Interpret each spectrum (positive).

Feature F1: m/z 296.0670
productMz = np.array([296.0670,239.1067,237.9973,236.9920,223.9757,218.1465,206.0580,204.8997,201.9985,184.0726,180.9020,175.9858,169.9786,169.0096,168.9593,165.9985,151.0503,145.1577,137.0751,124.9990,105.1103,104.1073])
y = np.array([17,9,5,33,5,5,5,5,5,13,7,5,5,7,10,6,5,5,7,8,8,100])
Precursor loses C3H9N to 236.9920. By mass alone: 104.1073 C5H14NO+. tR 0.3 min.

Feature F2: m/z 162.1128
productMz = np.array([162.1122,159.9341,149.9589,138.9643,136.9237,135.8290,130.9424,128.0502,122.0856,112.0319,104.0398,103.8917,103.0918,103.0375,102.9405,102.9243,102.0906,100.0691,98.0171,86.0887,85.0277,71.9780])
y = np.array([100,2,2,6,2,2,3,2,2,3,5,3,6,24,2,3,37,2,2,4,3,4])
The ion is C7H16NO3+. A better scan would help confirm this. tR 0.3 min.
Fragment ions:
- m/z 162.1122 C7H16NO3+ precursor
- m/z 103.0375 C4H7O3+
- m/z 102.0906 C5H12NO+
- m/z 85.0277 C4H5O2+

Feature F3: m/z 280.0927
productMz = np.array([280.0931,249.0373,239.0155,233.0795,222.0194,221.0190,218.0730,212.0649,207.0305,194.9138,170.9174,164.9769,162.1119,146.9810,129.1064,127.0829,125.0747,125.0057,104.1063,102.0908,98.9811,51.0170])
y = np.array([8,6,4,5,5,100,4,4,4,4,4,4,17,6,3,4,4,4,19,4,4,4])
Tentatively Glycero-3-phosphocholine, C[N+](C)(C)CCOP(=O)([O-])OCC(O)CO (C8H20NO6P, [M+Na]+). tR 0.3 min.
Structure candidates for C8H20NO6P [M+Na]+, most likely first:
- Glycero-3-phosphocholine, C[N+](C)(C)CCOP(=O)([O-])OCC(O)CO (58%)
- beta-glycerylphosphocholine, C[N+](C)(C)CCOP(=O)([O-])OC(CO)CO (12%)
- other (30%)
Fragment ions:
- m/z 280.0931 C8H20NNaO6P+ precursor
- m/z 221.0190 C5H11NaO6P+
- m/z 162.1119 C7H16NO3+
- m/z 146.9810 C2H5NaO4P+
- m/z 104.1063 C5H14NO+

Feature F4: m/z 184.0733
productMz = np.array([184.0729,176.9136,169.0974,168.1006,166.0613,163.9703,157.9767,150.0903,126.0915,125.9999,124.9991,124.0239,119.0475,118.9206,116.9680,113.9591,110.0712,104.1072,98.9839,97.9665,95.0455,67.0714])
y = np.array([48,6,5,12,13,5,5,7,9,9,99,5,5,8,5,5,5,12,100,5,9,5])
The ion is C5H15NO4P+. A better scan would help confirm this. tR 0.3 min.
Fragment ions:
- m/z 184.0729 C5H15NO4P+ precursor
- m/z 166.0613 C5H13NO3P+
- m/z 124.9991 C2H6O4P+
- m/z 104.1072 C5H14NO+
- m/z 98.9839 H4O4P+

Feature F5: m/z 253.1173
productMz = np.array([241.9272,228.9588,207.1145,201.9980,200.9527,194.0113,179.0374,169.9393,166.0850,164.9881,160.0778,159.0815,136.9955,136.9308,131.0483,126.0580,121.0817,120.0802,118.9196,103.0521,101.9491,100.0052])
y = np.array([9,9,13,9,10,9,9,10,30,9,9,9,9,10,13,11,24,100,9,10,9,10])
C12H17N2O4+; most likely C12H16N2O4 as [M+H]+. No structure assigned. Class: Carboxylic acids and derivatives. tR 0.8 min.
Fragment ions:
- m/z 166.0850 C9H12NO2+
- m/z 131.0483 C9H7O+
- m/z 120.0802 C8H10N+

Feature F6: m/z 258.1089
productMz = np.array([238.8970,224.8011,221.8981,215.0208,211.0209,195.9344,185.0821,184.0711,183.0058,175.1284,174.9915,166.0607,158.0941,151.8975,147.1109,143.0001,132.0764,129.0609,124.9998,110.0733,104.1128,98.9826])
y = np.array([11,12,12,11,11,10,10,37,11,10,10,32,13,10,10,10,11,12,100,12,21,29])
Best ion formula, uncertain: C8H21NO6P+. tR 0.8 min.

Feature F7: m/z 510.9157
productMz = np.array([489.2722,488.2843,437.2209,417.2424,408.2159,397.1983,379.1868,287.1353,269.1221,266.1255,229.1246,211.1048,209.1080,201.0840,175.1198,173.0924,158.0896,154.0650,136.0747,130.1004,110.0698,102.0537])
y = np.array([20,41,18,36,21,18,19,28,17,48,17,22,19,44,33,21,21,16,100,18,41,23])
By mass alone: 102.0537 C4H8NO2+. tR 3.2 min.

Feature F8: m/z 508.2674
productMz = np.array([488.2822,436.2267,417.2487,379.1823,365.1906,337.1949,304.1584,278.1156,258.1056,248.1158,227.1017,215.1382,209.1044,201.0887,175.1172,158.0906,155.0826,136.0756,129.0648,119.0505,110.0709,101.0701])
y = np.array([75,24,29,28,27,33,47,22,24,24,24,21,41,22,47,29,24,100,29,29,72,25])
By mass alone: 101.0701 C4H9N2O+. tR 3.3 min.

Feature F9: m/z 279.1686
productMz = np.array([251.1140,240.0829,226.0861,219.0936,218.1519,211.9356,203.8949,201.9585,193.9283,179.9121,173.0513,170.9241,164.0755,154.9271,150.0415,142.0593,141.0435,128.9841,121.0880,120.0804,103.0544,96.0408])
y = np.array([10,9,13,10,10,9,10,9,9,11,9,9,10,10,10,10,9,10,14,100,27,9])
Best ion formula, uncertain: C15H23N2O3+. tR 3.4 min.
Structure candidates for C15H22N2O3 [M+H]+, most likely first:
- H-Phe-Leu-OH, CC(C)CC(NC(=O)C(N)Cc1ccccc1)C(=O)O (10%)
- other (90%)
Fragment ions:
- m/z 218.1519 C14H20NO+
- m/z 141.0435 C9H5N2+
- m/z 120.0804 C8H10N+
- m/z 103.0544 C8H7+

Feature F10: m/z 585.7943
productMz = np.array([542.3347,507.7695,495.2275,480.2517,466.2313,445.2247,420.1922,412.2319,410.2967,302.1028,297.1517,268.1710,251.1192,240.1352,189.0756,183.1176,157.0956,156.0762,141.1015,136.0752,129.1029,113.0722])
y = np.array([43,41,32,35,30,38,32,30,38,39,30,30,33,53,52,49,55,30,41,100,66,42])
By mass alone: 129.1029 C6H13N2O+. tR 3.5 min.

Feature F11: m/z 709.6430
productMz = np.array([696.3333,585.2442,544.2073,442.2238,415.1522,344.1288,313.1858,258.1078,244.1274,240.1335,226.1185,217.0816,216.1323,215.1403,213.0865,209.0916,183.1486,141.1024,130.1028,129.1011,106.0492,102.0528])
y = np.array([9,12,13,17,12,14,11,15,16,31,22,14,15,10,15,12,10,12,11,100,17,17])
By mass alone: 106.0492 C3H8NO3+. tR 3.7 min.

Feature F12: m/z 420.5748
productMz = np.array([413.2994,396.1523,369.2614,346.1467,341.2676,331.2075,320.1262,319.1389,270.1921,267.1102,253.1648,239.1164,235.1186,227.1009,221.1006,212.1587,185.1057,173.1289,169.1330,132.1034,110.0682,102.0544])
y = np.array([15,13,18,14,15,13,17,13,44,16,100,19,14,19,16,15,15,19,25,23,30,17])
By mass alone: 102.0544 C4H8NO2+. tR 3.8 min.

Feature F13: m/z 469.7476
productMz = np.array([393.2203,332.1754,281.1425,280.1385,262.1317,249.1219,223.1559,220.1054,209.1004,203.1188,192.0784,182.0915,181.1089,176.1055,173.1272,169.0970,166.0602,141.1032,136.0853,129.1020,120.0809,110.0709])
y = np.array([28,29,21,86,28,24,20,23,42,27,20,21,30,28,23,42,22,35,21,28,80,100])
By mass alone: 141.1032 C7H13N2O+, 120.0809 C8H10N+. tR 4.0 min.

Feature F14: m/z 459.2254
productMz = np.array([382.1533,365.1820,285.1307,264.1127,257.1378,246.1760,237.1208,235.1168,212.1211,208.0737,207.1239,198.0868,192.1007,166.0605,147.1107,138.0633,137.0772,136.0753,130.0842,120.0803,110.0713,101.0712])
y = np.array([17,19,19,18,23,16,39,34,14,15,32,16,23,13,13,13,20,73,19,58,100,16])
By mass alone: 120.0803 C8H10N+, 101.0712 C4H9N2O+. tR 4.2 min.

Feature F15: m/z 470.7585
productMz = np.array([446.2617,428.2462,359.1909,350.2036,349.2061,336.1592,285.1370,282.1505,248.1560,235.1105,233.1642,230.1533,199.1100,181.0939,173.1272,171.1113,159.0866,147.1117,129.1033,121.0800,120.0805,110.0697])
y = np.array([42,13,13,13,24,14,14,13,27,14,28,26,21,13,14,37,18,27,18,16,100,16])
By mass alone: 147.1117 C6H15N2O2+, 120.0805 C8H10N+. tR 4.2 min.

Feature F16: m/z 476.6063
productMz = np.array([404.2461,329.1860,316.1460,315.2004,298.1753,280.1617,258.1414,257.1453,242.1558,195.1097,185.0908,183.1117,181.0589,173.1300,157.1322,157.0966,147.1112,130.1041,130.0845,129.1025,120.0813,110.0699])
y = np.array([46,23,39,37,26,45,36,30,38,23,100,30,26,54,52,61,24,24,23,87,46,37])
By mass alone: 147.1112 C6H15N2O2+, 120.0813 C8H10N+. tR 4.3 min.

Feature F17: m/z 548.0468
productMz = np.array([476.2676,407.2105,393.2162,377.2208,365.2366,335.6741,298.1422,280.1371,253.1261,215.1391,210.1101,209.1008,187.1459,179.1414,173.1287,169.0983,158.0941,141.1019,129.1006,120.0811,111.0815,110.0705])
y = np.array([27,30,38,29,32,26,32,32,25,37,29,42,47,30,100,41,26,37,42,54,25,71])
By mass alone: 120.0811 C8H10N+, 111.0815 C7H11O+. tR 4.5 min.

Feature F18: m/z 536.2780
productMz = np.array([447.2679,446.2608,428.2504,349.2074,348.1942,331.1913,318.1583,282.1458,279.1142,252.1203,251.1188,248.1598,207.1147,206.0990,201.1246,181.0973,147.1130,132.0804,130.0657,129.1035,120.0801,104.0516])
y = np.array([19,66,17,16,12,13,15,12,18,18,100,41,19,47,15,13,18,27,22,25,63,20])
By mass alone: 132.0804 C9H10N+, 130.0657 C9H8N+. tR 4.7 min.

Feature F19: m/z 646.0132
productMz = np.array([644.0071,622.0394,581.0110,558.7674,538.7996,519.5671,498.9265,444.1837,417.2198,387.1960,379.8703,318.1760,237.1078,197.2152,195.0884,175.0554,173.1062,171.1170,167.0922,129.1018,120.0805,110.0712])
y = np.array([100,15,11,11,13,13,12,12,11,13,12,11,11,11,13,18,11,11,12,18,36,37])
By mass alone: 171.1170 C13H15+, 120.0805 C8H10N+. tR 4.8 min.

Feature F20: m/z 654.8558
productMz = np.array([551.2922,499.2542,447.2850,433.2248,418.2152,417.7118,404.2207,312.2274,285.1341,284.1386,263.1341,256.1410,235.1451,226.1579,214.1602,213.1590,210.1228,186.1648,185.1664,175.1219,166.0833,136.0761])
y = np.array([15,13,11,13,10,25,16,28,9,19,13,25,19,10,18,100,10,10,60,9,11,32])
By mass alone: 136.0761 C8H10NO+. tR 5.0 min.

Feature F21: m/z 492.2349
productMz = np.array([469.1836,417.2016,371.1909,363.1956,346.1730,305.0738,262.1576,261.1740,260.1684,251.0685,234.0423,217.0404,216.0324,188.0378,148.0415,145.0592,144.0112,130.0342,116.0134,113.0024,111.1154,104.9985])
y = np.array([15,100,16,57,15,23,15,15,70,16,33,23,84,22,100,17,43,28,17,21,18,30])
C21H38N3O8S+; most likely C21H37N3O8S as [M+H]+. No structure assigned. A better scan would help confirm this. tR 6.1 min.
Structure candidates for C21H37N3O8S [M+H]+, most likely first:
- CCCCCCCCOC(=O)CCSCC(NC(=O)CCC(N)C(=O)O)C(=O)NCC(=O)O (in silico) (9%)
- CCCCC(CC)COC(=O)CCSCC(NC(=O)CCC(N)C(=O)O)C(=O)NCC(=O)O (in silico) (5%)
- other (86%)
Fragment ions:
- m/z 417.2016 C19H33N2O6S+
- m/z 363.1956 C16H31N2O5S+
- m/z 260.1684 C13H26NO2S+
- m/z 234.0423 C8H12NO5S+
- m/z 216.0324 C8H10NO4S+
- m/z 188.0378 C7H10NO3S+
- m/z 148.0415 C5H10NO2S+
- m/z 145.0592 C5H9N2O3+
- m/z 144.0112 C5H6NO2S+
- m/z 111.1154 C8H15+

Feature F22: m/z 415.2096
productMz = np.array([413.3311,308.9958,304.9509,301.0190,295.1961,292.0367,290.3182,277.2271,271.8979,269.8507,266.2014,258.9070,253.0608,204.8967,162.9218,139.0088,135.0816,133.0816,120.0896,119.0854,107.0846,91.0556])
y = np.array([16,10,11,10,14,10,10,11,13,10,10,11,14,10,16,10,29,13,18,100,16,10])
Best ion formula, uncertain: C24H31O6+. Some main peaks are unassigned, so the spectrum may be mixed. tR 7.8 min.

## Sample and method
Organism or sample type: Homo sapiens
MS platform: maXis
Method: aqueous extract, maXis
Material: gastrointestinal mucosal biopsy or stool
Data set: Human dataset
Accession: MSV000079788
